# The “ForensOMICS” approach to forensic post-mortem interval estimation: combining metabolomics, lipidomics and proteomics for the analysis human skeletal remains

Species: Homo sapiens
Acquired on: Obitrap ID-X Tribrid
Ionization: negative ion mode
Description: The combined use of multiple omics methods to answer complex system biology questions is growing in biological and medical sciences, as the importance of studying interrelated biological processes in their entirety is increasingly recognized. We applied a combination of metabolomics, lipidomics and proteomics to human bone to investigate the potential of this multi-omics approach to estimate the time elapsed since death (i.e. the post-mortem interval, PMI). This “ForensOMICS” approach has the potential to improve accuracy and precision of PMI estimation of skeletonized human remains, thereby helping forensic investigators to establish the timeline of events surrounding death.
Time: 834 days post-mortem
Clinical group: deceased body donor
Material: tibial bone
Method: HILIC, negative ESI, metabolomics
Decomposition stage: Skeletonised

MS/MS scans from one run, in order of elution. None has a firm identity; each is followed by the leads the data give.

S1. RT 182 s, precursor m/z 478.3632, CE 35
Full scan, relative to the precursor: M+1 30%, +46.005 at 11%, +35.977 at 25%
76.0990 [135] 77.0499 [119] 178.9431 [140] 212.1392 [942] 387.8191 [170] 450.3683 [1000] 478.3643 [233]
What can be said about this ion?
Losses from the precursor: CO to 450.3683. Tentative formulas, best first: C27H48N3O4-, score 0.23.

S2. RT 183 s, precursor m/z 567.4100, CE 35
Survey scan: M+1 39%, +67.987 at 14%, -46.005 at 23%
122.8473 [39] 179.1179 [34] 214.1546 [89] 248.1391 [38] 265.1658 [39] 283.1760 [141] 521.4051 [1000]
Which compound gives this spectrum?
Losses from the precursor: CH2O2 to 521.4051. Tentative formulas, best first: C30H55N4O6-, score 0.08.

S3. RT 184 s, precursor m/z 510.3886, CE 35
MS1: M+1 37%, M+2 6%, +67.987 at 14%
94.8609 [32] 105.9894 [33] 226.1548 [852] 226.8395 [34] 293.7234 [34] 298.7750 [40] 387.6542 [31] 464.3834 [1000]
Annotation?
Losses from the precursor: CH2O2 to 464.3834. Tentative formulas, best first: C28H52N3O5-, score 0.26.

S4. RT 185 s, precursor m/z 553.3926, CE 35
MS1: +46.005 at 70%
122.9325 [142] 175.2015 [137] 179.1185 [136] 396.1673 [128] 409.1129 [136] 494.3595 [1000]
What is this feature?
Best ion formula, uncertain: C30H58NaO5S-. This ion alone may not settle the call. Some main peaks are unassigned, so the spectrum may be mixed.

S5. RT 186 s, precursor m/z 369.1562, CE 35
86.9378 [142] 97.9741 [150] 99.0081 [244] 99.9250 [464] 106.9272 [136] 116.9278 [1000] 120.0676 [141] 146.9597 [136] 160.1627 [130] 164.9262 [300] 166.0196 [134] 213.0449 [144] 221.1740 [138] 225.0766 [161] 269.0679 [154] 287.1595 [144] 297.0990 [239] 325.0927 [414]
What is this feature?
Best ion formula, uncertain: C19H21N4O4-. The spectrum may be mixed.

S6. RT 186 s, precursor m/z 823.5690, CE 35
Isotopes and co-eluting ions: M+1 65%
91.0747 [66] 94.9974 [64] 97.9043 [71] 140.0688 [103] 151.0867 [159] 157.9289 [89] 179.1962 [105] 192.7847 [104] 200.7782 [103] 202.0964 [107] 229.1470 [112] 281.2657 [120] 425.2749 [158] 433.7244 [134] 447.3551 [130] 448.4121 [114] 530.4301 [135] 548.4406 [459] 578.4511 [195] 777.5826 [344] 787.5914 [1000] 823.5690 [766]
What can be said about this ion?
Losses from the precursor: HCl to 787.5914.

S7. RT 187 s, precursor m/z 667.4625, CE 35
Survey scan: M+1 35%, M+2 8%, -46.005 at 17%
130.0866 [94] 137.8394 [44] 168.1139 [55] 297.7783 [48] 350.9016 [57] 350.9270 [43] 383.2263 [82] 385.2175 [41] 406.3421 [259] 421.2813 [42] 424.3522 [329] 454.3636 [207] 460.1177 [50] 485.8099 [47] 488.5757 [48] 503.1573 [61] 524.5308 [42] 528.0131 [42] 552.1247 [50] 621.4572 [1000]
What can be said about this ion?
Losses from the precursor: CH2O2 to 621.4572. Tentative formulas, best first: C35H63N4O8-, score 0.12.

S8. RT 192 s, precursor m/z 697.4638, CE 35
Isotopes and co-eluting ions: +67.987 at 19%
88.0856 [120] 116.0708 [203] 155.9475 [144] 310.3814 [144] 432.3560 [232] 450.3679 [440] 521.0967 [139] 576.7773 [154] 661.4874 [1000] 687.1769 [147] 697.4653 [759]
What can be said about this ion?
Losses from the precursor: HCl to 661.4874.

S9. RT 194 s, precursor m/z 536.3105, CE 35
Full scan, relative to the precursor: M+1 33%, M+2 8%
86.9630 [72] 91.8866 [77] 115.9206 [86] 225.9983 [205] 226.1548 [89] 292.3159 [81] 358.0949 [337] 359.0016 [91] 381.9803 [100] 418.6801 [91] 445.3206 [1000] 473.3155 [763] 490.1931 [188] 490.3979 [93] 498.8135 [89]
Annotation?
Tentative formulas, best first: C29H47NO6P-, score 0.11.

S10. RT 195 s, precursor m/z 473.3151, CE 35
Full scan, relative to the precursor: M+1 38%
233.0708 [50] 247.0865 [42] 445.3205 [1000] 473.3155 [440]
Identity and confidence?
Losses from the precursor: CO to 445.3205. Tentative formulas, best first: C31H41N2O2-, score 0.15.

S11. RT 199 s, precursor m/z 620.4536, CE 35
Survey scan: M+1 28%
194.9309 [23] 328.2067 [27] 333.2085 [50] 350.2350 [111] [C17H36NO4S-] 350.3496 [27] 351.0222 [23] 535.4281 [29] 620.4540 [1000] [C33H66NO7S- (precursor)]
Which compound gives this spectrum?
Tentatively Sulfobacin B, CC(C)CCCCCCCCCCCC(=O)NC(CS(=O)(=O)O)C(O)CCCCCCCCCCCC(C)C or a related isomer (C32H65NO5S, [M+HCOO]-).

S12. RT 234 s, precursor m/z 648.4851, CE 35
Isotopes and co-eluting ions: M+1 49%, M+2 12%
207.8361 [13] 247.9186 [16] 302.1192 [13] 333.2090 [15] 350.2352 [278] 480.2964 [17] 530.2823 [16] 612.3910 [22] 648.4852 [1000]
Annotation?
Tentative formulas, best first: C38H66NO7-, score 0.29.

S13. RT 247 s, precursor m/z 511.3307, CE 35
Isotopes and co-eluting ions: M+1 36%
102.9560 [30] 112.9846 [17] 116.0499 [25] [C8H6N-] 132.0445 [122] [C8H6NO-] 134.0629 [12] 187.7825 [12] 213.1501 [15] 230.0827 [16] 238.9297 [30] 239.1446 [14] [C17H19O-] 259.0858 [26] [C17H11N2O-] 286.0744 [17] 313.8550 [12] 333.0717 [48] 380.9952 [12] 394.2726 [66] [C26H36NO2- (C8H7N lost)] 465.1666 [39] 493.3192 [26] [C34H41N2O- (H2O lost)] 511.3306 [1000] [C34H43N2O2- (precursor)]
Annotation?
Best ion formula, uncertain: C34H43N2O2-.

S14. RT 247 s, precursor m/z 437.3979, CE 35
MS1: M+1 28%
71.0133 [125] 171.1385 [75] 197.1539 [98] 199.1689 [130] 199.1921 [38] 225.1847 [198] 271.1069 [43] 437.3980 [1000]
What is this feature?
Tentative formulas, best first: C28H53O3-, score 0.84. Top candidate: [M-H]- of C28H54O3. If C28H53O3-: assigned ions: 225.1847 C14H25O2-, 199.1689 C12H23O2-, 197.1539 C12H21O2-, 171.1385 C10H19O2-, 71.0133 C3H3O2-.

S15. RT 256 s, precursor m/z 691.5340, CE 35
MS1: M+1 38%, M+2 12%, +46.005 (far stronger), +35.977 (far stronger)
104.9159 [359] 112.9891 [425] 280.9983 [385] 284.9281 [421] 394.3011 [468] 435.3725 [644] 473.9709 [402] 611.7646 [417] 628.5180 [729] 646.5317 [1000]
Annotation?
Likely inorganic or metal-containing ion.

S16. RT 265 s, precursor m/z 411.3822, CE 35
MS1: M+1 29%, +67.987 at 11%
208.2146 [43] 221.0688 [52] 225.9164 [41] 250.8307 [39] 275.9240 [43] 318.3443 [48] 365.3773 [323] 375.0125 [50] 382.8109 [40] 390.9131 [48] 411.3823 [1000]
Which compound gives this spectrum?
Best ion formula, uncertain: C26H51O3-.
